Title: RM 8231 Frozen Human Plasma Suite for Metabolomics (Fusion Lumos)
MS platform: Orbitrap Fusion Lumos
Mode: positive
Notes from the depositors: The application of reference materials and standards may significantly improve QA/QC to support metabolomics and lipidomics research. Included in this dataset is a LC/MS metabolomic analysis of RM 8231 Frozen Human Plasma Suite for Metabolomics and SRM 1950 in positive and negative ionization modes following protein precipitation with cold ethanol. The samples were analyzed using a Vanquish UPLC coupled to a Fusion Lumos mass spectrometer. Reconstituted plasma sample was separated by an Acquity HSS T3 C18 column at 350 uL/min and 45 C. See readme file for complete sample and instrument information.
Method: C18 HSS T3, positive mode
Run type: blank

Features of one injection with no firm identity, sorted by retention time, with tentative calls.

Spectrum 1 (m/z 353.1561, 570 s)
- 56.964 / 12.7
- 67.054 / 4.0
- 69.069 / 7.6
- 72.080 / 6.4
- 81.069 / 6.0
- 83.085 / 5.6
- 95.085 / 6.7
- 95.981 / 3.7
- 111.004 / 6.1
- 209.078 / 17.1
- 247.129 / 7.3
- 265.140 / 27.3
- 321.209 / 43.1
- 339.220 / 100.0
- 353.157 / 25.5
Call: Ion formula probably C16H26NaO7+. This spectrum alone may not be enough to confirm it. Some main peaks are unassigned, so the spectrum may be mixed.

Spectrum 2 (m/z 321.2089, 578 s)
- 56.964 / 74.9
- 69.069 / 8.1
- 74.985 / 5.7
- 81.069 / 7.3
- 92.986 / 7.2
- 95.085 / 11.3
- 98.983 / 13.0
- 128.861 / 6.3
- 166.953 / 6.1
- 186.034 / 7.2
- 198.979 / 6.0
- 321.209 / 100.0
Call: Low-mass fragments fit 95.085 C7H11+, 81.069 C6H9+, 69.069 C5H9+.

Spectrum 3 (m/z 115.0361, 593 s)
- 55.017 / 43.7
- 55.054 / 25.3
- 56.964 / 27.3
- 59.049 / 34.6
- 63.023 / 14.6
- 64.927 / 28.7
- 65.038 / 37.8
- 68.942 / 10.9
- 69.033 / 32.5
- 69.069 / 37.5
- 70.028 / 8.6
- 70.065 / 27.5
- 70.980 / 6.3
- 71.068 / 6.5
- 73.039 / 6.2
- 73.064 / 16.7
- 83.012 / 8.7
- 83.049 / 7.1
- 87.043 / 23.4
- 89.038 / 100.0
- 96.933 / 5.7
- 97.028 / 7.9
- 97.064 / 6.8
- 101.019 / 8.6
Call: Low-mass fragments fit 73.039 C2H5N2O+, 70.028 C3H4NO+, 59.049 C3H7O+.
